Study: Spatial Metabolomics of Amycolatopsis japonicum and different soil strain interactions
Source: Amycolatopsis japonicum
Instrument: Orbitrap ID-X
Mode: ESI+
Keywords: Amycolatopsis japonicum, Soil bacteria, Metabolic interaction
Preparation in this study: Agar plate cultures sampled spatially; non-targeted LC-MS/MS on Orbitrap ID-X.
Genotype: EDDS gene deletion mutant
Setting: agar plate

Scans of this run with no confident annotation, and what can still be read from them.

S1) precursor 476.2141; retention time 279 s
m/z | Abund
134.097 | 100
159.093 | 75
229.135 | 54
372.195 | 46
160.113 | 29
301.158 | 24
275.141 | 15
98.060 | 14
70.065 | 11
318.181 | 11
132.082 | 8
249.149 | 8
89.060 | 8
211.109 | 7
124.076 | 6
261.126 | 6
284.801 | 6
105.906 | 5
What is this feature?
Small ions: 124.076 C7H10NO+, 98.060 C5H8NO+, 89.060 C4H9O2+, 70.065 C4H8N+.

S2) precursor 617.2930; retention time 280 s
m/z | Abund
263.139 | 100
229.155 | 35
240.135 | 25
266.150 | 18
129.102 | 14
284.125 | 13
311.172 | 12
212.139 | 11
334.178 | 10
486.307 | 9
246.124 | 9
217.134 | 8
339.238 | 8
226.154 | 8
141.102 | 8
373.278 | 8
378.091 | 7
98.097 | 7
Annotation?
Small ions: 141.102 C7H13N2O+, 129.102 C6H13N2O+, 98.097 C6H12N+.

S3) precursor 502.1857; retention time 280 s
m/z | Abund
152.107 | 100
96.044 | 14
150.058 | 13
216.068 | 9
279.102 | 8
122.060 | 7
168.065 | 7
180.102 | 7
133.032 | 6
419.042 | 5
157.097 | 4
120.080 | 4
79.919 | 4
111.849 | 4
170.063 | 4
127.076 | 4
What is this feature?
Small ions: 168.065 C8H10NO3+, 152.107 C9H14NO+, 122.060 C7H8NO+, 96.044 C5H6NO+. Ranked ion formulas (unconfirmed): C21H32N3O9S+, score 0.23.

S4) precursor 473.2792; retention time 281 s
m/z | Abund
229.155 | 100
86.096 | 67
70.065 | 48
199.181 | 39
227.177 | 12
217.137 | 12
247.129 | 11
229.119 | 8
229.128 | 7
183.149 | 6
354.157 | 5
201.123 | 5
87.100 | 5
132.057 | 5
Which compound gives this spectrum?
Small ions: 86.096 C5H12N+, 70.065 C4H8N+. Commonly read as 86.096 (leucine or isoleucine immonium), 70.065 (proline immonium), though other structures fit.

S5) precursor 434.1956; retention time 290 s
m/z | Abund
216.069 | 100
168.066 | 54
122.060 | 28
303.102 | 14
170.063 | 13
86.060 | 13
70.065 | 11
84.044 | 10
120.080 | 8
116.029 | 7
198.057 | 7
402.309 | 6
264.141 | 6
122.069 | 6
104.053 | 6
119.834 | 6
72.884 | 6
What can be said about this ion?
Small ions: 168.066 C8H10NO3+, 122.060 C7H8NO+, 120.080 C8H10N+, 86.060 C4H8NO+, 84.044 C4H6NO+, 70.065 C4H8N+. Ranked ion formulas (unconfirmed): C18H32N3O7S+, score 0.27.

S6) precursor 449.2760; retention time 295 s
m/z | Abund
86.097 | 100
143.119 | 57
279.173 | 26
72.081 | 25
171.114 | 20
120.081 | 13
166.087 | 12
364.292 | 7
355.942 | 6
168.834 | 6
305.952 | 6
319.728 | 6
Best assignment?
Best ion formula, uncertain: C23H37N4O5+. Another ion of the same compound would help confirm this. (p = 0.59).
Peak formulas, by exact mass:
- m/z 72.081 C4H10N+
- m/z 86.097 C5H12N+
- m/z 120.081 C8H10N+
- m/z 279.173 C20H23O+

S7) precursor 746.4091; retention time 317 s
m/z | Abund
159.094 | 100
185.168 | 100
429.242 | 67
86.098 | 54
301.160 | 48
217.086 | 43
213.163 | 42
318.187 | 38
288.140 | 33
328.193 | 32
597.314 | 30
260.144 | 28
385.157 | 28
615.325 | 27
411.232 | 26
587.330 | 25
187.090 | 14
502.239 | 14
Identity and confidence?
Best ion formula, uncertain: C36H56N7O10+. (p = 0.77).
Peak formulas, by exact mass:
- m/z 213.163 C16H21+
- m/z 217.086 C13H13O3+
- m/z 260.144 C19H18N+
- m/z 301.160 C10H25N2O8+
- m/z 318.187 C11H24N7O4+
- m/z 328.193 C9H26N7O6+

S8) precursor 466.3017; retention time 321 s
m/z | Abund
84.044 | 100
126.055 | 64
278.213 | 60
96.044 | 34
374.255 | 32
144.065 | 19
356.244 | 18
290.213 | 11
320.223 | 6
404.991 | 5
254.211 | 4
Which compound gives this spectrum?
Best ion formula, uncertain: C22H44NO9+. Likely class: Organooxygen compounds. (p = 0.58).
Peak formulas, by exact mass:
- m/z 84.044 C4H6NO+
- m/z 96.044 C5H6NO+
- m/z 126.055 C6H8NO2+
- m/z 144.065 C6H10NO3+
- m/z 254.211 C15H28NO2+
- m/z 356.244 C19H34NO5+

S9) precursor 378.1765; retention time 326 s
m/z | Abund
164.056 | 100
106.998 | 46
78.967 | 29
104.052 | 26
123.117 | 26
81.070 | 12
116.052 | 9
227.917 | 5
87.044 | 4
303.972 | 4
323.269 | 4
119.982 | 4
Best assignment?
Ranked ion formulas (unconfirmed): C17H32NO4S2+, score 0.76. The first would be C17H31NO4S2 as [M+H]+. Assuming C17H32NO4S2+: fragment formulas: 164.056 C6H14NS2+, 123.117 C9H15+, 116.052 C5H10NS+, 106.998 C3H7S2+, 104.052 C4H10NS+, 87.044 C4H7O2+, 81.070 C6H9+, 78.967 CH3S2+.

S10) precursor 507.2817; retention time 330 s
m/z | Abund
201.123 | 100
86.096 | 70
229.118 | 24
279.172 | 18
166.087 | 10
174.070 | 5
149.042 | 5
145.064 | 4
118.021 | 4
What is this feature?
Tentatively CC(C)CC(NC(=O)C(NC(=O)C(N)CCC(=O)O)C(C)C)C(=O)NC(Cc1ccccc1)C(=O)O or a related isomer (C25H38N4O7, [M+H]+). Likely class: Polypeptides. (p = 0.53).
Peak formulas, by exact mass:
- m/z 86.096 C5H12N+
- m/z 145.064 C10H9O+
- m/z 166.087 C9H12NO2+
- m/z 201.123 C9H17N2O3+
- m/z 229.118 C10H17N2O4+
- m/z 279.172 C18H21N3+•

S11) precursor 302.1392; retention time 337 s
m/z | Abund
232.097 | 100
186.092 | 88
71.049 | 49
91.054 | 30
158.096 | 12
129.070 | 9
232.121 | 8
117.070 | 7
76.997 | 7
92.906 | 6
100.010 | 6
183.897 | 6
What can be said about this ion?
Ion C17H20NO4+, likely [M+H]+ of C17H19NO4; structure open. (p = 0.90).
Peak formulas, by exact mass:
- m/z 71.049 C4H7O+
- m/z 91.054 C7H7+
- m/z 117.070 C9H9+
- m/z 129.070 C10H9+
- m/z 158.096 C11H12N+
- m/z 186.092 C12H12NO+

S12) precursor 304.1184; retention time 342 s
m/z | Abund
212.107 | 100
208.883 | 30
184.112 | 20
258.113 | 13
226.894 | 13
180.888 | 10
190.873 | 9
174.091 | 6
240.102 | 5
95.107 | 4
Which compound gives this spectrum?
Ion C16H18NO5+, likely [M+H]+ of C16H17NO5; structure open. (p = 0.75).
Peak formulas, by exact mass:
- m/z 174.091 C11H12NO+
- m/z 184.112 C13H14N+
- m/z 212.107 C14H14NO+ loss of C2H4O4
- m/z 240.102 C15H14NO2+ loss of CH2O2 + H2O

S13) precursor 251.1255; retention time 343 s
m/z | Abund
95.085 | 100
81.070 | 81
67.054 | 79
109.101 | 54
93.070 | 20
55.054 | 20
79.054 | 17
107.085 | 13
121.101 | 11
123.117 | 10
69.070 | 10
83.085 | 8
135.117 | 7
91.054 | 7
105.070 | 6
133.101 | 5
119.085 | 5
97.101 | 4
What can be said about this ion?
Ion C12H20NaO4+, likely [M+Na]+ of C12H20O4; structure open. (p = 0.94).
Peak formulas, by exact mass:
- m/z 55.054 C4H7+
- m/z 67.054 C5H7+
- m/z 69.070 C5H9+
- m/z 79.054 C6H7+
- m/z 81.070 C6H9+
- m/z 83.085 C6H11+
- m/z 91.054 C7H7+
- m/z 93.070 C7H9+
- m/z 95.085 C7H11+
- m/z 97.101 C7H13+
- m/z 105.070 C8H9+
- m/z 107.085 C8H11+
- m/z 109.101 C8H13+
- m/z 119.085 C9H11+
- m/z 121.101 C9H13+
- m/z 123.117 C9H15+
- m/z 133.101 C10H13+
- m/z 135.117 C10H15+

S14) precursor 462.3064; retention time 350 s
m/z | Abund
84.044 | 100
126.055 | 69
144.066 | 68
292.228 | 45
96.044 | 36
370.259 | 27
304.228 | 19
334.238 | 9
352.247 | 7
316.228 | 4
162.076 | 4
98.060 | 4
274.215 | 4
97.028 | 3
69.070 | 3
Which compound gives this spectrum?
Ion C23H44NO8+, likely [M+H]+ of C23H43NO8; structure open. (p = 0.81).
Peak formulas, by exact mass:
- m/z 84.044 C4H6NO+
- m/z 96.044 C5H6NO+
- m/z 126.055 C6H8NO2+
- m/z 144.066 C6H10NO3+
- m/z 162.076 C6H12NO4+
- m/z 316.228 C20H30NO2+
- m/z 334.238 C20H32NO3+
- m/z 352.247 C20H34NO4+
- m/z 370.259 C20H36NO5+ loss of C3H8O3

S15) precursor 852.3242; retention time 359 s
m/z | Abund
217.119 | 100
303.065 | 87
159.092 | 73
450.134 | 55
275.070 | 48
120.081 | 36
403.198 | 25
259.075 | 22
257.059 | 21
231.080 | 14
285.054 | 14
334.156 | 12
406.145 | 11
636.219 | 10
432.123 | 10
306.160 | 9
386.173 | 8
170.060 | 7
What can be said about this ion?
Small ions: 159.092 C10H11N2+, 120.081 C8H10N+. Commonly read as 159.092 (tryptophan immonium), 120.081 (phenylalanine immonium), though other structures fit.

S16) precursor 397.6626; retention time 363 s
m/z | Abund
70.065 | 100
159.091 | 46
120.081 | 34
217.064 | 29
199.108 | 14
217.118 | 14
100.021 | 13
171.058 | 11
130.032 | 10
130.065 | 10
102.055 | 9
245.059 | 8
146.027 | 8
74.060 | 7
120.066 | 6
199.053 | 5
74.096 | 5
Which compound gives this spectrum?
Small ions: 159.091 C10H11N2+, 130.065 C9H8N+, 120.081 C8H10N+, 120.066 C4H10NO3+, 102.055 C4H8NO2+, 74.060 C3H8NO+, 70.065 C4H8N+. Commonly read as 159.091 (tryptophan immonium), 120.081 (phenylalanine immonium), 70.065 (proline immonium), though other structures fit.

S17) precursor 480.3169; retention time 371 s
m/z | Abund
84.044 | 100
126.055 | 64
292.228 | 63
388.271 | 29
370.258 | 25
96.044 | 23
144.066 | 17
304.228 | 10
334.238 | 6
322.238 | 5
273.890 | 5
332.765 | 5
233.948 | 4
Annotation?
Small ions: 144.066 C6H10NO3+, 126.055 C6H8NO2+, 96.044 C5H6NO+, 84.044 C4H6NO+. Commonly read as 84.044 (glutamate or glutamine fragment), though other structures fit.

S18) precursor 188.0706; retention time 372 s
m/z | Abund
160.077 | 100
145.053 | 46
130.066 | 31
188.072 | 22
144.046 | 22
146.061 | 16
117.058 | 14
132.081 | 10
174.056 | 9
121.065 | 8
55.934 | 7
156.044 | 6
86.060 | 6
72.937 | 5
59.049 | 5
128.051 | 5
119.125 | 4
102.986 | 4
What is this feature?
Ion formula C11H10NO2+; adduct and structure open. This scan alone may not settle the call.

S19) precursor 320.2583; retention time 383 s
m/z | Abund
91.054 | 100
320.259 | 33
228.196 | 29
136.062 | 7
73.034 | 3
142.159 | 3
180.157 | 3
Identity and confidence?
Ion C20H34NO2+, likely [M]+ of C20H34NO2; structure open. (p = 0.84).
Ranked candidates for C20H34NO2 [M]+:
- C[N+](C)(CCCCCCCCCCC(=O)O)Cc1ccccc1 (in silico), p=20%
- something else, p=80%
Peak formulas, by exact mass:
- m/z 91.054 C7H7+
- m/z 228.196 C13H26NO2+ loss of C7H8
- m/z 320.259 C20H34NO2+ precursor

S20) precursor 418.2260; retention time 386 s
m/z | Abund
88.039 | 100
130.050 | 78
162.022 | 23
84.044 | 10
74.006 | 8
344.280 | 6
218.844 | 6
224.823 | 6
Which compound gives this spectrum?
Ranked ion formulas (unconfirmed): C20H36NO6S+, score 0.74. The first would be C20H35NO6S as [M+H]+. Assuming C20H36NO6S+: peaks explained: 162.022 C5H8NO3S+, 130.050 C5H8NO3+, 88.039 C3H6NO2+, 84.044 C4H6NO+, 74.006 C2H4NS+.

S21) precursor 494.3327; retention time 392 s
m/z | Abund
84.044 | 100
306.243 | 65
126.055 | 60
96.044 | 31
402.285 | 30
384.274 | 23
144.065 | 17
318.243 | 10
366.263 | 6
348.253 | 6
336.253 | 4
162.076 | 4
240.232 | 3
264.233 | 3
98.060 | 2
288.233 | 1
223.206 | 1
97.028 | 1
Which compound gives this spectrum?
Best ion formula, uncertain: C24H48NO9+. (p = 0.64).
Peak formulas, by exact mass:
- m/z 84.044 C4H6NO+
- m/z 96.044 C5H6NO+
- m/z 126.055 C6H8NO2+
- m/z 144.065 C6H10NO3+
- m/z 348.253 C21H34NO3+
- m/z 366.263 C21H36NO4+
- m/z 384.274 C21H38NO5+
- m/z 402.285 C21H40NO6+ loss of C3H8O3

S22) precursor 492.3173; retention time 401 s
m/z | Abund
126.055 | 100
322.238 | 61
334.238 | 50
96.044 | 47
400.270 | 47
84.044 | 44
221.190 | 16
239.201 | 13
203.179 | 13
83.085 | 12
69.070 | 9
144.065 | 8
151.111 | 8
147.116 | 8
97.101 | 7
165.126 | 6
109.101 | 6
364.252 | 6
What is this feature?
Small ions: 147.116 C11H15+, 144.065 C6H10NO3+, 126.055 C6H8NO2+, 109.101 C8H13+, 97.101 C7H13+, 96.044 C5H6NO+, 84.044 C4H6NO+, 83.085 C6H11+, 69.070 C5H9+. Commonly read as 84.044 (glutamate or glutamine fragment), though other structures fit.

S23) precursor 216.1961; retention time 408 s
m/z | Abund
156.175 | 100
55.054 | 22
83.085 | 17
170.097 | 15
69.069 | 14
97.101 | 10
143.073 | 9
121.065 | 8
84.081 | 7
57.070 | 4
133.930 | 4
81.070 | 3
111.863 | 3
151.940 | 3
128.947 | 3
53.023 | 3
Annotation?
Ion C12H26NO2+, likely [M+H]+ of C12H25NO2; structure open. (p = 0.88).
Peak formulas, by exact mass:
- m/z 55.054 C4H7+
- m/z 57.070 C4H9+
- m/z 69.069 C5H9+
- m/z 83.085 C6H11+
- m/z 84.081 C5H10N+
- m/z 97.101 C7H13+
- m/z 156.175 C10H22N+ loss of C2H4O2

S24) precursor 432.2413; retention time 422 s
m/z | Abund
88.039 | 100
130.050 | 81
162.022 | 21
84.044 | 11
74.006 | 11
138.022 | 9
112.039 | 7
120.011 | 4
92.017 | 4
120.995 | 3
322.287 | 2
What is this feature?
Ranked ion formulas (unconfirmed): C21H38NO6S+, score 0.81. The first would be C21H37NO6S as [M+H]+. Assuming C21H38NO6S+: assigned ions: 162.022 C5H8NO3S+, 138.022 C3H8NO3S+, 130.050 C5H8NO3+, 120.011 C3H6NO2S+, 112.039 C5H6NO2+, 88.039 C3H6NO2+, 84.044 C4H6NO+, 74.006 C2H4NS+.

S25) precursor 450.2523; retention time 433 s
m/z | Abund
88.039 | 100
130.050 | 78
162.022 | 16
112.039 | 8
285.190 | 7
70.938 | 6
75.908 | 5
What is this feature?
Small ions: 130.050 C5H8NO3+, 112.039 C5H6NO2+, 88.039 C3H6NO2+. Ranked ion formulas (unconfirmed): C21H40NO7S+, score 0.29.
